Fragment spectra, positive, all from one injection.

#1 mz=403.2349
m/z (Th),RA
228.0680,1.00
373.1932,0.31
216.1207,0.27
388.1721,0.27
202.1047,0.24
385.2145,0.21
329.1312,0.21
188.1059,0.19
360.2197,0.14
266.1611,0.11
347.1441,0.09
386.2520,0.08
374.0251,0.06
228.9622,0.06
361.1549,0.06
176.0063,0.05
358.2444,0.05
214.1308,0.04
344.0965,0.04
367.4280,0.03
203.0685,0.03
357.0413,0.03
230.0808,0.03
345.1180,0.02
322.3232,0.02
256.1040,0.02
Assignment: Best ion formula, uncertain: C26H31N2O2+. A better scan would help confirm this. Observed at 17.1 min.

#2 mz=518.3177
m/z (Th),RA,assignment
459.2455,1.00,C21H41NaO7P+ (C3H9N lost)
146.9808,0.73,C2H5NaO4P+
313.2719,0.42,C19H37O3+
518.3181,0.32,precursor
104.1065,0.03,
335.2535,0.03,
Assignment: A weak lead: LPC 16:0, C24H50NO7P, [M+Na]+. Confidence 0.64. Observed at 17.2 min.

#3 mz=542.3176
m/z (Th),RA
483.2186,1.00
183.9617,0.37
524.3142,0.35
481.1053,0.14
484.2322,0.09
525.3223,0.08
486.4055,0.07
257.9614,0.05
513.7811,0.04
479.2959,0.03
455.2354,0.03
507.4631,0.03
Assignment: Ion formula C26H50NNaO7P+; adduct and structure open. A better scan would help confirm this. Much of the strong signal is not assigned to this ion. Observed at 17.3 min.

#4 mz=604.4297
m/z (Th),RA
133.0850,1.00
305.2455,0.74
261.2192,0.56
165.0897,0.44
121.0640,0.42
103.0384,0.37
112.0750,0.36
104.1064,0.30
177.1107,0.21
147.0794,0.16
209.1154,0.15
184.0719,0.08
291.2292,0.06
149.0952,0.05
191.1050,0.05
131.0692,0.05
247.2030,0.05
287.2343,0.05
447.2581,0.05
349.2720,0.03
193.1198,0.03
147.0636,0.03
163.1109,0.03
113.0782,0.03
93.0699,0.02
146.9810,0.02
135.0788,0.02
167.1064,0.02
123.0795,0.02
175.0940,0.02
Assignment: Candidate ion formulas, none certain: C39H58NO4+ (score 0.48, explains 98%). Small ions: 149.0952 C10H13O+, 133.0850 C6H13O3+, 131.0692 C6H11O3+, 121.0640 C8H9O+, 112.0750 C6H10NO+, 104.1064 C5H14NO+, 103.0384 C4H7O3+. Observed at 17.2 min.

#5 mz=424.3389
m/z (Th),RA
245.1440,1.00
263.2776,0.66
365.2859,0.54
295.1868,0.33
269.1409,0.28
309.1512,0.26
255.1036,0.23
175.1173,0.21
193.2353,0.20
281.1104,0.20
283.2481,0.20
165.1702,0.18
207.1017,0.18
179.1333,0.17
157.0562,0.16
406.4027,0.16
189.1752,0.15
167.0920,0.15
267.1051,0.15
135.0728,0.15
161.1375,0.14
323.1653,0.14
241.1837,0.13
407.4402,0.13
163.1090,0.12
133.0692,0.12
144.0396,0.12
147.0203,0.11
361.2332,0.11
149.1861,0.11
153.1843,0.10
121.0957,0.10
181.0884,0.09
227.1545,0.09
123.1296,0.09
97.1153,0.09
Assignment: Small ions: 121.0957 C4H13N2O2+. Observed at 16.8 min.

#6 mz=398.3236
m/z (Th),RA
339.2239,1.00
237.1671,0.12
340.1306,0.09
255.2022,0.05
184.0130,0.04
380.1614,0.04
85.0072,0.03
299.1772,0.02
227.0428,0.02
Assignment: Ion formula C23H44NO4+; adduct and structure open. A better scan would help confirm this. Much of the strong signal is not assigned to this ion. Observed at 17.3 min.

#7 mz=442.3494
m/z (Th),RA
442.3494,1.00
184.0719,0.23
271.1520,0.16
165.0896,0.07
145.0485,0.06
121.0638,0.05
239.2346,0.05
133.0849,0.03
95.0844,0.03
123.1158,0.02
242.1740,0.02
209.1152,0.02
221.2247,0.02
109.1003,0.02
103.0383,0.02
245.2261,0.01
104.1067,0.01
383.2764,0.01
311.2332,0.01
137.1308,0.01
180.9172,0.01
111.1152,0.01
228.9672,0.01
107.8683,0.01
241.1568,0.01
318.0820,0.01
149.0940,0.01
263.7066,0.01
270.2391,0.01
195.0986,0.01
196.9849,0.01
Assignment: Small ions: 133.0849 C6H13O3+, 123.1158 C9H15+, 121.0638 C8H9O+, 109.1003 C8H13+, 104.1067 C5H14NO+, 103.0383 C4H7O3+, 95.0844 C7H11+. Observed at 17.1 min.

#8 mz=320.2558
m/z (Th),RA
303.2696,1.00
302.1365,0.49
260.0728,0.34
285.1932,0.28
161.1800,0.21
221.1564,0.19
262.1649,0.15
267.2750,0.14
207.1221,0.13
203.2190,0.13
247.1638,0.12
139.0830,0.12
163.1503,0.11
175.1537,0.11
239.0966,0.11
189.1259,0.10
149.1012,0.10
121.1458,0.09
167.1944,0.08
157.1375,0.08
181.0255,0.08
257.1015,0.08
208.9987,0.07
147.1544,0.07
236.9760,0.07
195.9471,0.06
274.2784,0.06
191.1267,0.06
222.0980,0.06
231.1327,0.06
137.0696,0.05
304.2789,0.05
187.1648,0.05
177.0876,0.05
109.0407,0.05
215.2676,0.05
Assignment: Best ion formula, uncertain: C20H34NO2+. Much of the strong signal is not assigned to this ion. Observed at 17.3 min.

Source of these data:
Organism or sample type: Mus musculus
Preparation in this study: Modified Folch chloroform-methanol-water extraction; lipid layer in methanol; nanoUPLC HSS T3 column, 90 min gradient; Velos Orbitrap, HCD and CID, positive mode.
Study design: Lipidomics of mouse lungs during normal postnatal development, comparing post-natal day 7, day 14 and adult animals. Lipid fractions from a modified Folch extraction were analysed by LC-MS/MS.
Method: LC-MS/MS lipidomics, HSS T3 column, Velos Orbitrap, positive mode
Material: lung
Strain: C57BL/6J
Study: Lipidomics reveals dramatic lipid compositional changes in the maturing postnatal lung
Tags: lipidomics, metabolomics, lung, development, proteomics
